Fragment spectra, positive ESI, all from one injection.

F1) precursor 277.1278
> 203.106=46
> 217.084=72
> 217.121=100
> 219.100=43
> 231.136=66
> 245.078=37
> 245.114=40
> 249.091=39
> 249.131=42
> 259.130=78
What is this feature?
Ion formula probably C12H21O7+. The call may need more than this one scan. RT = 376 s

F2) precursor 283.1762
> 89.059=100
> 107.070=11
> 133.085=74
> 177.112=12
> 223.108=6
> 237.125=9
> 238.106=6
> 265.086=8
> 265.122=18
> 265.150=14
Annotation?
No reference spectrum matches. No formula scored well. Small ions: 133.085 C6H13O3+, 107.070 C4H11O3+, 89.059 C4H9O2+. Possible markers: 133.085 (polyethylene glycol unit), 89.059 (polyethylene glycol unit). RT = 160 s

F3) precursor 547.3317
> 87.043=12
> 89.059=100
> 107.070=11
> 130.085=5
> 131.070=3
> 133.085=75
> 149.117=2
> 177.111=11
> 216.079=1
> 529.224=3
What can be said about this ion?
Likely dodecaethylene glycol, OCCOCCOCCOCCOCCOCCOCCOCCOCCOCCOCCOCCO (C24H50O13, [M+H]+). Estimated probability 0.84. RT = 243 s.
Candidates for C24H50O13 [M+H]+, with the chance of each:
  dodecaethylene glycol, OCCOCCOCCOCCOCCOCCOCCOCCOCCOCCOCCOCCO (0.84)
  not listed (0.16)
Peaks:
  87.043 C4H7O2+
  89.059 C4H9O2+
  107.070 C4H11O3+
  133.085 C6H13O3+
  177.111 C8H17O4+

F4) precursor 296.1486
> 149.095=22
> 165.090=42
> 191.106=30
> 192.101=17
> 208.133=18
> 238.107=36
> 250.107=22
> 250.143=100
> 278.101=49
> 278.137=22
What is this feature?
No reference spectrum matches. No formula scored well. Losses from the precursor: H2O to 278.137, CH2O2 to 250.143. Small ions: 165.090 C10H13O2+, 149.095 C10H13O+. RT = 177 s

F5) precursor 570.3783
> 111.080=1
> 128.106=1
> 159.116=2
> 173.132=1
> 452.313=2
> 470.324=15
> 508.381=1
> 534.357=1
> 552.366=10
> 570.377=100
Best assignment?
Ion formula probably C34H52NO6+. Estimated probability 0.79. RT = 395 s.
Peaks:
  111.080 C7H11O+
  128.106 C7H14NO+
  159.116 C12H15+
  173.132 C13H17+
  452.313 C29H42NO3+
  470.324 C29H44NO4+
  534.357 C34H48NO4+
  552.366 C34H50NO5+
  570.377 C34H52NO6+ (precursor)

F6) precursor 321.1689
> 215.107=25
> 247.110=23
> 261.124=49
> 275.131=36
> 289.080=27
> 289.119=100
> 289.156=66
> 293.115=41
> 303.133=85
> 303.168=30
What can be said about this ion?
Ion formula probably C18H25O5+. RT = 270 s

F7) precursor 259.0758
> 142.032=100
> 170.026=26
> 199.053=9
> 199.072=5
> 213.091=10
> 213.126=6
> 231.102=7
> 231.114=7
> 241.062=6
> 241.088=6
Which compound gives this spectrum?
C10H15N2O4S+; most likely C10H14N2O4S as [M+H]+. No structure assigned. Estimated probability 0.83. RT = 194 s.
Peaks:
  142.032 C6H8NOS+
  170.026 C7H8NO2S+
  199.053 C8H11N2O2S+
  241.062 C10H13N2O3S+

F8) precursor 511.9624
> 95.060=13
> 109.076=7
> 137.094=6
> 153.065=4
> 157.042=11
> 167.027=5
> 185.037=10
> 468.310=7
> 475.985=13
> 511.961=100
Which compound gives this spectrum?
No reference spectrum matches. No formula scored well. Losses from the precursor: HCl to 475.985. Small ions: 153.065 C7H9N2O2+, 109.076 C6H9N2+, 95.060 C5H7N2+. RT = 399 s

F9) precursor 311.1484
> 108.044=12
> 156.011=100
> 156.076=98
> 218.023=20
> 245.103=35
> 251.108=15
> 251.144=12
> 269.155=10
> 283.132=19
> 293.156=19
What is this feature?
Possibly a dimer of the ion at 156.076. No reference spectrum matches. No formula scored well. Small ions: 156.076 C6H10N3O2+, 108.044 C6H6NO+. RT = 354 s

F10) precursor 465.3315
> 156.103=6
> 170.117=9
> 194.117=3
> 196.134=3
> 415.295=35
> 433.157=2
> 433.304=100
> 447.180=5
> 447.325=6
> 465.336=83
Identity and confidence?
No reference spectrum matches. Tentative formulas, best first: C26H45N2O5+, score 0.93. If right, neutral C26H44N2O5, [M+H]+. If C26H45N2O5+: fragments: 433.304 C25H41N2O4+, 415.295 C25H39N2O3+, 170.117 C9H16NO2+. Losses from the precursor: CH4O to 433.304. RT = 300 s

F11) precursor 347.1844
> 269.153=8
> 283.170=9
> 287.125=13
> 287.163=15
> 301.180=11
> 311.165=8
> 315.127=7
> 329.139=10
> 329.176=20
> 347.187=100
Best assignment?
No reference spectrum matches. No formula scored well. Losses from the precursor: C2H4O2 to 287.163. RT = 404 s

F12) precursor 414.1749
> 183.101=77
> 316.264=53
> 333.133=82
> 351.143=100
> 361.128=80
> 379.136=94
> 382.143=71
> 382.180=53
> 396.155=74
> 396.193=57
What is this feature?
Ion formula probably C19H28NO9+. RT = 248 s

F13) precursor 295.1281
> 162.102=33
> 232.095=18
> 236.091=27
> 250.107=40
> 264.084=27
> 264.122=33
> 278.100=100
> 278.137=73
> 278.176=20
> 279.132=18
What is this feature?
Ion formula probably C14H19N2O5+. Estimated probability 0.83. RT = 187 s.
Peaks:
  232.095 C13H14NO3+
  236.091 C12H14NO4+
  250.107 C13H16NO4+
  264.084 C13H14NO5+
  278.100 C14H16NO5+

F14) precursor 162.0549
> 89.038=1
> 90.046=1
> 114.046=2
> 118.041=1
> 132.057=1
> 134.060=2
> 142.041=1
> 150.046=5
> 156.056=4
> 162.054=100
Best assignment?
The ion is C9H8NO2+. RT = 127 s

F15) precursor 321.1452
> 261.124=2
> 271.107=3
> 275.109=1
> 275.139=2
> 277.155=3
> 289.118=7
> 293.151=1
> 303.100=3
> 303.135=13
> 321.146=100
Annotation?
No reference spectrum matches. Tentative formulas, best first: C14H26O6P+, score 0.55; C19H22NaO3+, score 0.11. If right, neutral C14H25O6P, [M+H]+. If C14H26O6P+: assigned ions: 303.135 C14H24O5P+, 289.118 C13H22O5P+, 277.155 C13H26O4P+, 275.139 C13H24O4P+, 271.107 C13H20O4P+, 261.124 C12H22O4P+. Losses from the precursor: H2O to 303.135, CH4O to 289.118, CO2 to 277.155, C2H4O2 to 261.124. RT = 183 s

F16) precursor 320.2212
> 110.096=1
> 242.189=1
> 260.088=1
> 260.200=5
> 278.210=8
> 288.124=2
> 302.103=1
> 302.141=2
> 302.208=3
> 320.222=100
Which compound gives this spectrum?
C19H30NO3+; most likely C19H29NO3 as [M+H]+. No structure assigned. A better scan would help confirm this. Estimated probability 0.73. RT = 237 s.
Peaks:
  110.096 C7H12N+
  242.189 C17H24N+
  260.200 C17H26NO+
  278.210 C17H28NO2+
  320.222 C19H30NO3+ (precursor)

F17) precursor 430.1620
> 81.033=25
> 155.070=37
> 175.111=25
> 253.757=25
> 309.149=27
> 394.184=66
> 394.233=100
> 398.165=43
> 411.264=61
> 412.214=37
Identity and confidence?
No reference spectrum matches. No formula scored well. Losses from the precursor: HCl to 394.184. Small ions: 155.070 C8H11O3+. RT = 411 s

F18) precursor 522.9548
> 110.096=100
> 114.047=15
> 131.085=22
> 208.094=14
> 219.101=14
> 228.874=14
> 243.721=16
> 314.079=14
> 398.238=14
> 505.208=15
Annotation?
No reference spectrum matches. No formula scored well. Small ions: 131.085 C10H11+, 110.096 C7H12N+. RT = 300 s

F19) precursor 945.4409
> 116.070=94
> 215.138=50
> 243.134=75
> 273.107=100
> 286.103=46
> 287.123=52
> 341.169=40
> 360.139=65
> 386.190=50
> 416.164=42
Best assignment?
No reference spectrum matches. No formula scored well. Small ions: 116.070 C5H10NO2+. RT = 380 s

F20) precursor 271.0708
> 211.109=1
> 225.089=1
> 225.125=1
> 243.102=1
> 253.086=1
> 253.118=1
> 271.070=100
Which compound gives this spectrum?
Ion formula probably C14H11N2O4+. Another ion of the same compound would help confirm this. RT = 145 s

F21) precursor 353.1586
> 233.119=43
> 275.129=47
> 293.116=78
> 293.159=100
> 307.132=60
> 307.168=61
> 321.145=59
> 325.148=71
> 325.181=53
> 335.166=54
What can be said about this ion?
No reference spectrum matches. No formula scored well. RT = 336 s

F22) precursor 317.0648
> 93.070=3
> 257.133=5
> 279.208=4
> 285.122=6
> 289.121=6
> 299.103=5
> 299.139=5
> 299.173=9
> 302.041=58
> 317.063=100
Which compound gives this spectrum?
Ion formula probably C16H13O7+. Estimated probability 0.87. RT = 255 s.
Peaks:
  302.041 C15H10O7+•
  317.063 C16H13O7+ (precursor)

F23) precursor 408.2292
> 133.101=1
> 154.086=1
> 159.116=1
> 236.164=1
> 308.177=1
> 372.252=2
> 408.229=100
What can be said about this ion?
Ion formula probably C23H35ClNO3+. Another ion of the same compound would help confirm this. Estimated probability 0.68. RT = 322 s.
Peaks:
  133.101 C10H13+
  154.086 C8H12NO2+
  159.116 C12H15+
  236.164 C14H22NO2+
  308.177 C18H27ClNO+
  372.252 C23H34NO3+
  408.229 C23H35ClNO3+ (precursor)

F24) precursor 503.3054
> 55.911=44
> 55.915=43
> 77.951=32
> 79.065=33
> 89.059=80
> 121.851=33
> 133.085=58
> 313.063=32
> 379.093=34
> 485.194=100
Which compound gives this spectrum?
Ion formula probably C22H47O12+. RT = 235 s

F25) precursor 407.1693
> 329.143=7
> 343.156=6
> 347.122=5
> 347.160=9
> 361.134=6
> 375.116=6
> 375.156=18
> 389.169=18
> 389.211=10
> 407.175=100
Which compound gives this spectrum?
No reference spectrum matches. No formula scored well. RT = 279 s

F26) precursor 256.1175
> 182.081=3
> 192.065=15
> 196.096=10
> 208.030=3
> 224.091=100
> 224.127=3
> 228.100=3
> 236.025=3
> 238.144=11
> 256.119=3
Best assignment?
Likely calcium adduct ion: CaC9H23NO3Na+. Estimated probability 0.58. RT = 256 s

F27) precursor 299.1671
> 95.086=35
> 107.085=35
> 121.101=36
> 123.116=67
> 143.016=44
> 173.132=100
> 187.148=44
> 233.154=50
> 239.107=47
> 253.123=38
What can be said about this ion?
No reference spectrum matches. No formula scored well. Small ions: 123.116 C9H15+, 121.101 C9H13+, 107.085 C8H11+, 95.086 C7H11+. RT = 243 s

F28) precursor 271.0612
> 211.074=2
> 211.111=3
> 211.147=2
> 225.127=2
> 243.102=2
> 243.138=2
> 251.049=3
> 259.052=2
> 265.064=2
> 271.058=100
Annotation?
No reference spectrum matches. No formula scored well. RT = 382 s

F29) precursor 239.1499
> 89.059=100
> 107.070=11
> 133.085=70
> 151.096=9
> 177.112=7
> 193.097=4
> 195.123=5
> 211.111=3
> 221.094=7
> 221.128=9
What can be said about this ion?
Likely pentaethylene glycol, OCCOCCOCCOCCOCCO (C10H22O6, [M+H]+). Likely class: Organooxygen compounds. Estimated probability 0.75. RT = 137 s.
Candidates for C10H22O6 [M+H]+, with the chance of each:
  pentaethylene glycol, OCCOCCOCCOCCOCCO (0.75)
  not listed (0.25)
Peaks:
  89.059 C4H9O2+
  107.070 C4H11O3+
  133.085 C6H13O3+
  151.096 C6H15O4+
  177.112 C8H17O4+

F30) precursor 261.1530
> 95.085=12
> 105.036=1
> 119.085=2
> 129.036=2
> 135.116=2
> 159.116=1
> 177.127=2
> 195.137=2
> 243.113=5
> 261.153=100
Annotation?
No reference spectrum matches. No formula scored well. Small ions: 95.085 C7H11+. RT = 135 s

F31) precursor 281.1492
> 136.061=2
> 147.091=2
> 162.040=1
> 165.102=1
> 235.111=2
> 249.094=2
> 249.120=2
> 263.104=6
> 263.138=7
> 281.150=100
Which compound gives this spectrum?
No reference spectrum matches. No formula scored well. Losses from the precursor: H2O to 263.138. Small ions: 147.091 C9H11N2+, 136.061 C5H6N5+. Possible markers: 136.061 (protonated adenine). RT = 157 s

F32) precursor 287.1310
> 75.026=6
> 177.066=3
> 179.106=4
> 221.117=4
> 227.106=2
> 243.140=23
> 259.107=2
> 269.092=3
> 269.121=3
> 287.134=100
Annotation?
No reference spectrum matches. Tentative formulas, best first: C14H23O4S+, score 0.83. If right, neutral C14H22O4S, [M+H]+. If C14H23O4S+: assigned ions: 243.140 C13H23O2S+, 221.117 C13H17O3+, 179.106 C11H15O2+, 75.026 C3H7S+. Losses from the precursor: CO2 to 243.140. RT = 134 s

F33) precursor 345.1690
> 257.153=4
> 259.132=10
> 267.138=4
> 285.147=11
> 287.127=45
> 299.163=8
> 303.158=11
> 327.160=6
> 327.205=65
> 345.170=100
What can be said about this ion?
C20H25O5+; most likely C20H24O5 as [M+H]+. No structure assigned. Estimated probability 0.79. RT = 378 s.
Peaks:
  257.153 C17H21O2+
  259.132 C16H19O3+
  285.147 C18H21O3+
  287.127 C17H19O4+
  299.163 C19H23O3+
  303.158 C18H23O4+
  345.170 C20H25O5+ (precursor)

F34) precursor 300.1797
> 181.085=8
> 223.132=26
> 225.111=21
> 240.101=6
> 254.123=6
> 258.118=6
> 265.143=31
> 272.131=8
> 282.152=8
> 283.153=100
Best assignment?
C15H26NO5+; most likely C15H22O5 as [M+NH4]+. No structure assigned. Estimated probability 0.75. RT = 360 s.
Peaks:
  181.085 C10H13O3+
  223.132 C13H19O3+
  225.111 C12H17O4+
  265.143 C15H21O4+
  283.153 C15H23O5+

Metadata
Source given for the study: environmental samples
Acquired on: LTQ Orbitrap Elite
Preparation in this study: Seawater dissolved organic matter extracted by PPL solid-phase extraction; DDA LC-MS/MS in positive mode on an LTQ Orbitrap Elite.
Study design: Marine dissolved organic matter was collected from a pier over a diel cycle in 2022 and profiled by non-targeted LC-MS/MS in positive mode.
Sample metadata: method: positive mode DDA LC-MS/MS, LTQ Orbitrap Elite; setting: coastal pier, diel sampling; extract: PPL solid-phase extraction; material: seawater dissolved organic matter
Data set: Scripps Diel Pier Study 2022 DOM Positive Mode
